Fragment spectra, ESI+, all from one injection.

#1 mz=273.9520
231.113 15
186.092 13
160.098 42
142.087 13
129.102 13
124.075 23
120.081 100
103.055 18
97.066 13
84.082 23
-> No confident match or formula. RT 1.8 min.

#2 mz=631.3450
331.204 15
330.202 84
284.139 21 C16H18N3O2+
245.129 17 C14H17N2O2+
229.097 29 C13H13N2O2+
217.134 16 C13H17N2O+
211.145 57 C11H19N2O2+
183.149 100 C10H19N2O+
155.082 69 C7H11N2O2+
127.087 31 C6H11N2O+
-> C31H47N6O8+; most likely C31H46N6O8 as [M+H]+. No structure assigned. Likely class: Polypeptides. A better scan would help confirm this. RT 3.6 min.

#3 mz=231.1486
217.159 14
159.119 9 C12H15+ (loss of C2H4N2O)
156.073 7
145.085 17
144.080 100 C10H10N+ (loss of C4H9NO)
143.073 11
133.101 9 C10H13+ (loss of C4H6N2O)
117.067 8
117.035 7 C8H5O+ (loss of C6H14N2)
115.054 8 C9H7+ (loss of C5H12N2O)
-> C14H19N2O+; most likely C14H18N2O as [M+H]+. No structure assigned. Likely class: Indoles and derivatives. RT 4.6 min.
Candidates for C14H18N2O [M+H]+, with the chance of each: tryptamine-C4:0, CCCC(=O)NCCc1c[nH]c2ccccc12 (0.10); other (0.90)

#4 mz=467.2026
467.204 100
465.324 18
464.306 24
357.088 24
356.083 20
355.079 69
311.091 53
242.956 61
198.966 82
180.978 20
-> No annotation. RT 7.3 min.

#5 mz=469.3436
467.307 10
205.100 11 C16H13+
189.174 9
189.075 9
188.071 100 C11H10NO2+
160.106 9
159.091 44 C10H11N2+
146.060 36 C9H8NO+
144.992 8
144.085 16
-> Likely the lipid FA 18:1 amide of tryptophan (C29H44N2O3, [M+H]+). RT 8.4 min.

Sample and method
Source given for the study: environmental samples
Instrument: maXis
Preparation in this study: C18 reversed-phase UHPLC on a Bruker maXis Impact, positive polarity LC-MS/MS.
Setting: cave
Material: bacterial isolate
Study: Cave Bacteria Metabolic Profiling
Keywords: Cave Bacteria
Repository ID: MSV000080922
